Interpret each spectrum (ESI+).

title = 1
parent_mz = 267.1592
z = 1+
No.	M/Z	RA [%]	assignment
1	165.1272	100.0	C11H17O+
2	123.0439	65.1	C7H7O2+
3	249.1483	64.3	C15H21O3+
4	267.1587	59.2	C15H23O4+ (precursor)
5	193.0857	36.9	C11H13O3+
6	103.0388	36.5	C4H7O3+
7	95.0490	32.5	C6H7O+
8	119.0854	29.1	C9H11+
9	107.0854	27.2	C8H11+
10	161.1323	26.8	C12H17+
11	95.0853	26.3	C7H11+
12	189.1272	26.3	C13H17O+
13	253.1432	25.6	C14H21O4+
14	207.1378	23.9	C13H19O2+
15	109.0646	23.1	C7H9O+
16	81.0697	22.8	C6H9+
17	235.1326	21.4	C14H19O3+
18	133.1011	21.3	C10H13+
19	93.0697	20.5	C7H9+
20	147.0803	20.1	C10H11O+
21	147.1167	19.6	C11H15+
22	109.1010	18.7	C8H13+
23	151.1116	18.3	C10H15O+
24	121.1010	18.3	C9H13+
25	69.0697	17.8	C5H9+
26	123.0802	17.6	C8H11O+
27	105.0697	16.0	C8H9+
28	161.0960	15.8	C11H13O+
29	67.0541	15.3	C5H7+
30	231.1376	15.0	C15H19O2+
31	165.0908	14.0	C10H13O2+
32	55.0542	13.9	C4H7+
33	239.1428	13.7
34	221.1322	13.5
35	207.1167	13.4
36	171.1167	13.4	C13H15+
Interpretation: Composition C15H23O4+; not identified further. This scan alone may not settle the call. Retention 8.3 min.

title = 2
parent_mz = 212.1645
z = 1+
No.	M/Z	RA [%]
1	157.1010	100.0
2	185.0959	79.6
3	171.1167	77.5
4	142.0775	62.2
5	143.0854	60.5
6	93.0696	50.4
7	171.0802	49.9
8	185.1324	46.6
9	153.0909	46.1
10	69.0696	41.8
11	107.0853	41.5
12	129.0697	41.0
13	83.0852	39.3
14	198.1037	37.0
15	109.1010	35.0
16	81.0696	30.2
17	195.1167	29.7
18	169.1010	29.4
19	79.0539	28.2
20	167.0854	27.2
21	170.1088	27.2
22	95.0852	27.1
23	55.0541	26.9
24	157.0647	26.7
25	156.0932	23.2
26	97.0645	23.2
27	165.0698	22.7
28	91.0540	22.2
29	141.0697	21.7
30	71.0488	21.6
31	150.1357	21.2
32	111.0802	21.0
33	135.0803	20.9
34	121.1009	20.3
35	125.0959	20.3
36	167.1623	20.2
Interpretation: Composition C12H22NO2+; not identified further. This scan alone may not settle the call. Some main peaks are unassigned, so the spectrum may be mixed. Retention 7.9 min.

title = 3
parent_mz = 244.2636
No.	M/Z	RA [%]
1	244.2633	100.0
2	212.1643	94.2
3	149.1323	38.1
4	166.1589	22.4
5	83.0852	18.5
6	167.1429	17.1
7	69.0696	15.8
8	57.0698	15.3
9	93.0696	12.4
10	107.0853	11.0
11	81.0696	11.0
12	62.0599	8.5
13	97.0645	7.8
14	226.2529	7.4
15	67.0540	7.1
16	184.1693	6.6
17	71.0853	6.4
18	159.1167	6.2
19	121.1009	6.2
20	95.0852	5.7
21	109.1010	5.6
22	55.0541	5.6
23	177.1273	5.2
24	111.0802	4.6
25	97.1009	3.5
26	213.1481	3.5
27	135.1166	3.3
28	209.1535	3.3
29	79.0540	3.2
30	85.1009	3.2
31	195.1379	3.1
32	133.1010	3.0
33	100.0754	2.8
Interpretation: Tentative composition C15H34NO+. Retention 7.9 min.

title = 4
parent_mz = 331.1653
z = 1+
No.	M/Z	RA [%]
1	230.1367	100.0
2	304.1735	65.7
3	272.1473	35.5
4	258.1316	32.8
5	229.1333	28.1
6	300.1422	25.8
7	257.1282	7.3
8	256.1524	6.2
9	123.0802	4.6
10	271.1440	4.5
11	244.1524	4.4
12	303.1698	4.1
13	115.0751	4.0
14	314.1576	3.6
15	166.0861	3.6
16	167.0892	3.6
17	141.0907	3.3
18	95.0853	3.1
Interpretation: Composition C18H23N2O4+; not identified further. This scan alone may not settle the call. Some main peaks are unassigned, so the spectrum may be mixed. Retention 8.3 min.

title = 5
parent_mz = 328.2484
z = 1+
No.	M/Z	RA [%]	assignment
1	158.1178	100.0	C8H16NO2+
2	176.1283	55.9	C8H18NO3+
3	140.1071	36.3	C8H14NO+
4	328.2482	29.4	C18H34NO4+ (precursor)
5	310.2376	10.7	C18H32NO3+
6	99.0804	6.5	C6H11O+
7	95.0855	6.3	C7H11+
8	123.0805	6.1	C8H11O+
9	141.0910	5.8	C8H13O2+
10	81.0698	5.3	C6H9+
11	98.0600	4.2	C5H8NO+
12	69.0698	4.1	C5H9+
13	98.0964	4.0	C6H12N+
14	135.1169	3.9
Interpretation: Likely CC(C)CC1NC(=O)CCCCCCCC(C)OC(=O)CC1O or a close isomer (C18H33NO4, [M+H]+). Retention 8.5 min.
Chance of each structure for C18H33NO4 [M+H]+: CC(C)CC1NC(=O)CCCCCCCC(C)OC(=O)CC1O: 0.20; none of these: 0.80

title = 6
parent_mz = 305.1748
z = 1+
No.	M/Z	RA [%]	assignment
1	257.2667	100.0
2	305.1744	99.8	C18H25O4+ (precursor)
3	287.1640	45.4	C18H23O3+
4	245.1170	33.2	C15H17O3+
5	245.1534	27.4	C16H21O2+
6	157.1010	25.6	C12H13+
7	259.1691	24.2	C17H23O2+
8	203.1064	23.7	C13H15O2+
9	171.1166	23.1	C13H15+
10	88.0754	21.7
11	185.1323	21.4	C14H17+
12	185.0959	21.0	C13H13O+
13	287.1273	20.9
14	199.1117	20.3	C14H15O+
15	119.0852	19.8	C9H11+
16	107.0853	19.6	C8H11+
17	145.1010	19.6	C11H13+
18	217.1221	19.1	C14H17O2+
19	227.1064	18.4	C15H15O2+
20	259.1327	18.3	C16H19O3+
21	231.1376	18.1	C15H19O2+
22	109.0646	18.1	C7H9O+
23	143.0853	17.4	C11H11+
24	135.0803	17.3	C9H11O+
25	161.0959	16.9	C11H13O+
26	149.0959	16.8	C10H13O+
27	74.0597	16.7
28	231.1013	16.4	C14H15O3+
29	227.1427	16.3	C16H19O+
30	189.0908	16.3	C12H13O2+
31	93.0696	16.0	C7H9+
32	175.1115	15.7	C12H15O+
33	81.0696	15.6	C6H9+
34	159.1167	15.5	C12H15+
35	213.1273	15.5	C15H17O+
36	133.1010	15.4	C10H13+
Interpretation: Composition C18H25O4+; not identified further. Retention 8.0 min.
Chance of each structure for C18H24O4 [M+H]+: C=C1CCC(C2CC(=O)OC2=O)C(=O)CCC2C1CC2(C)C: 0.15; CC1C2OC3(C)CC4(C=CC(=O)C(C)(CCC(=O)O)C24)CC13: 0.07; none of these: 0.78

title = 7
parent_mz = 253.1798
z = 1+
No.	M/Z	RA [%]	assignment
1	221.1534	100.0	C14H21O2+
2	221.1171	91.9
3	253.1797	61.1	C15H25O3+ (precursor)
4	115.0387	44.8	C5H7O3+
5	119.0853	41.1	C9H11+
6	177.1272	40.1	C12H17O+
7	193.1585	36.1	C13H21O+
8	133.1010	36.0	C10H13+
9	95.0852	35.9	C7H11+
10	105.0697	34.4	C8H9+
11	123.0802	33.7	C8H11O+
12	81.0696	32.7	C6H9+
13	193.1221	28.4	C12H17O2+
14	93.0696	28.3	C7H9+
15	179.1428	28.1	C12H19O+
16	207.1378	25.9	C13H19O2+
17	125.0594	24.7	C7H9O2+
18	71.0853	24.7	C5H11+
19	109.1010	24.4	C8H13+
20	175.1115	24.3	C12H15O+
21	235.1328	24.2
22	109.0646	24.0	C7H9O+
23	165.0908	23.1	C10H13O2+
24	107.0853	22.3	C8H11+
25	137.0959	21.7	C9H13O+
26	147.1166	21.3	C11H15+
27	91.0540	21.2	C7H7+
28	99.0801	21.2	C6H11O+
29	67.0540	20.9	C5H7+
30	95.0489	20.1	C6H7O+
31	151.0752	19.5	C9H11O2+
32	79.0540	18.2	C6H7+
33	161.0959	18.1
34	225.1271	17.3
35	193.0858	17.2
36	137.0595	17.1	C8H9O2+
Interpretation: C15H25O3+; most likely C15H24O3 as [M+H]+. No structure assigned. This scan alone may not settle the call. Retention 7.8 min.

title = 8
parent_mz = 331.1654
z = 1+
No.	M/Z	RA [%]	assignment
1	331.1650	100.0	C18H23N2O4+ (precursor)
2	271.1441	66.9	C16H19N2O2+
3	299.1390	53.9	C17H19N2O3+
4	303.1703	12.1	C17H23N2O3+
5	313.1797	5.4
6	313.1432	3.5
7	285.1483	3.2
8	253.1222	3.0	C17H17O2+
9	271.1700	2.9
10	211.1116	2.7	C15H15O+
11	285.1849	2.6
12	257.1534	2.5
13	229.1220	2.4
14	225.1273	2.4
15	243.1376	2.1
16	119.0853	2.1
17	95.0853	2.0
Interpretation: C18H23N2O4+; most likely C18H22N2O4 as [M+H]+. No structure assigned. Retention 8.2 min.
Chance of each structure for C18H22N2O4 [M+H]+: CCC1=C(C)C(=O)NC1=Cc1[nH]c(C=O)c(CCC(=O)OC)c1C: 0.06; CCC1=C(C)C(=Cc2[nH]c(C=O)c(CCC(=O)OC)c2C)NC1=O: 0.04; none of these: 0.90

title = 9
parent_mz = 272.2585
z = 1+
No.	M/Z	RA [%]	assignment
1	272.2582	100.0	C16H34NO2+ (precursor)
2	104.0703	26.6	C4H10NO2+
3	58.0650	18.7	C3H8N+
4	57.0697	8.6	C4H9+
5	71.0852	5.1	C5H11+
6	254.2113	2.5
7	85.1009	2.2	C6H13+
Interpretation: Likely 2-(Dodecyldimethylammonio)acetate, CCCCCCCCCCCC[N+](C)(C)CC(=O)[O-] or a close isomer (C16H33NO2, [M+H]+). Likely class: Carboxylic acids and derivatives. Retention 8.3 min.
Chance of each structure for C16H33NO2 [M+H]+: 2-(Dodecyldimethylammonio)acetate, CCCCCCCCCCCC[N+](C)(C)CC(=O)[O-]: 0.82; none of these: 0.18

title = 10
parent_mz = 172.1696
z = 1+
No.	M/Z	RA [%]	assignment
1	117.1101	100.0
2	60.0442	97.4	C2H6NO+
3	131.1623	88.7
4	116.1068	69.8	C6H14NO+
5	57.0698	45.4	C4H9+
6	58.0731	29.7
7	130.1589	23.5	C8H20N+
8	61.0476	22.3
9	74.0962	11.7	C4H12N+
10	145.1011	8.4
11	75.0995	8.3
12	131.0854	7.6
13	117.0697	4.9
14	61.0413	4.2
15	158.0726	3.8
16	105.0697	3.8
17	158.1089	3.7
18	130.0776	3.1
Interpretation: C10H22NO+; most likely C10H21NO as [M+H]+. No structure assigned. Retention 8.1 min.
Chance of each structure for C10H21NO [M+H]+: N,N-Dibutylacetamide, CCCCN(CCCC)C(C)=O: 0.27; none of these: 0.73

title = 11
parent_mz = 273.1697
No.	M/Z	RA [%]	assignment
1	163.1117	100.0	C11H15O+
2	104.0705	49.4
3	58.0651	41.4
4	125.0596	35.5	C7H9O2+
5	135.1167	34.0	C10H15+
6	145.1011	31.2	C11H13+
7	111.0440	29.5	C6H7O2+
8	195.1379	27.7	C12H19O2+
9	121.1011	27.5	C9H13+
10	67.0541	24.0	C5H7+
11	57.0698	23.5	C4H9+
12	81.0697	22.6	C6H9+
13	85.0646	21.6	C5H9O+
14	209.1171	16.5	C12H17O3+
15	79.0540	16.3	C6H7+
16	213.1272	14.6
17	191.1066	14.4	C12H15O2+
18	119.0854	14.3	C9H11+
19	171.1168	13.7	C13H15+
20	105.0738	13.4
21	157.1011	13.0	C12H13+
22	107.0854	11.8	C8H11+
23	213.0910	10.9
24	93.0697	10.9	C7H9+
25	185.1324	10.9
26	185.0961	10.2	C13H13O+
27	71.0853	10.2	C5H11+
28	199.1117	10.2
29	227.1430	9.0
30	59.0684	8.9
31	171.0803	8.7	C12H11O+
32	159.1167	8.6	C12H15+
33	143.0854	8.3	C11H11+
34	227.1066	8.0
35	255.1376	8.0
36	161.0961	7.8	C11H13O+
Interpretation: C14H25O5+; most likely C14H24O5 as [M+H]+. No structure assigned. Retention 8.3 min.

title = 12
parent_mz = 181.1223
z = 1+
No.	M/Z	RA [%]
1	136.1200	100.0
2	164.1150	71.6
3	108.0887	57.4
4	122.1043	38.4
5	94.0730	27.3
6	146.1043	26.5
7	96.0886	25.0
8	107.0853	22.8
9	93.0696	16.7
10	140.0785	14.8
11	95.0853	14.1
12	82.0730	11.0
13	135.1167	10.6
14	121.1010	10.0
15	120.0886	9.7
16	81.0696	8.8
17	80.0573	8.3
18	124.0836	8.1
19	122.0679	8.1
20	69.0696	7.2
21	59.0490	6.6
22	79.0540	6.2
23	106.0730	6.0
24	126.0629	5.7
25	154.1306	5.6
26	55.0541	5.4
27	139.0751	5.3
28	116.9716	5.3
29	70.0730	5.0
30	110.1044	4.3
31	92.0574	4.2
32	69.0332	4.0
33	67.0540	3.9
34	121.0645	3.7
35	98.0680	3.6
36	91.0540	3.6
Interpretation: C11H17O2+; most likely C11H16O2 as [M+H]+. No structure assigned. Some main peaks are unassigned, so the spectrum may be mixed. Retention 7.8 min.

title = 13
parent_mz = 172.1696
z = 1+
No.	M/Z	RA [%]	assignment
1	172.1697	100.0	C10H22NO+ (precursor)
2	116.1070	40.5	C6H14NO+ (piece *N(CCCC)C(C)=O)
3	60.0443	28.1	C2H6NO+
4	130.1590	27.1	C8H20N+
5	57.0698	16.0	C4H9+ (piece *CCCC)
6	74.0962	5.1	C4H12N+
Interpretation: [M+H]+ of C10H21NO, probably N,N-Dibutylacetamide, CCCCN(CCCC)C(C)=O. Retention 8.1 min.
Chance of each structure for C10H21NO [M+H]+: N,N-Dibutylacetamide, CCCCN(CCCC)C(C)=O: 0.71; none of these: 0.29

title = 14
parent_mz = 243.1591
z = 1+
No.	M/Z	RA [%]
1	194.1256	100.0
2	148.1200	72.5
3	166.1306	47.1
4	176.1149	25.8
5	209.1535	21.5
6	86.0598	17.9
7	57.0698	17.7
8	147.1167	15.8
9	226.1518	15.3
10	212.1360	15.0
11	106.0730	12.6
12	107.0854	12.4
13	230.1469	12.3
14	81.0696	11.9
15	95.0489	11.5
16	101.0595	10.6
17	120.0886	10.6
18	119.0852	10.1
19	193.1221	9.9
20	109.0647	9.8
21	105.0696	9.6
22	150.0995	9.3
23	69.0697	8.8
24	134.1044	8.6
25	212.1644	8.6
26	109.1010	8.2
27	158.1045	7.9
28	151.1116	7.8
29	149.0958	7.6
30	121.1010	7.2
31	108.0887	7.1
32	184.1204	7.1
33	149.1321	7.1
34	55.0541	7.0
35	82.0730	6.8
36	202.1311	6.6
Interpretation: Tentative composition C13H23O4+. Another ion of the same compound would help confirm this. Some main peaks are unassigned, so the spectrum may be mixed. Retention 8.2 min.

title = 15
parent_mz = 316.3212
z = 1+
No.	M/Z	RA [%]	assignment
1	106.0860	100.0
2	88.0755	50.5
3	71.0853	27.8	C5H11+
4	107.0894	24.6
5	257.1285	24.3
6	85.1009	17.8	C6H13+
7	70.0649	14.9
8	89.0788	14.5
9	268.1623	10.2
10	257.1535	10.0
11	299.1641	9.8
12	58.0731	8.9
13	72.0886	8.6
14	257.2668	8.5
15	271.1691	7.6
16	86.1042	7.1
17	250.1517	7.0
18	243.1378	6.4
19	145.1011	6.0
20	119.0853	5.4
21	258.1124	5.4
22	183.1166	5.2
23	95.0853	5.1	C7H11+
24	229.1336	5.0
25	105.0697	4.8
26	81.0696	4.8	C6H9+
27	197.1323	4.4
28	225.1271	4.4
29	229.1219	4.3
30	201.1273	4.3
31	109.1009	4.2	C8H13+
32	257.1166	4.2
33	109.0645	4.2
34	189.0907	4.2
35	243.1013	4.2
36	285.1485	4.2
Interpretation: Tentative composition C19H42NO2+. Retention 8.4 min.

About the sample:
Acquired on: Orbitrap Fusion Lumos
Material: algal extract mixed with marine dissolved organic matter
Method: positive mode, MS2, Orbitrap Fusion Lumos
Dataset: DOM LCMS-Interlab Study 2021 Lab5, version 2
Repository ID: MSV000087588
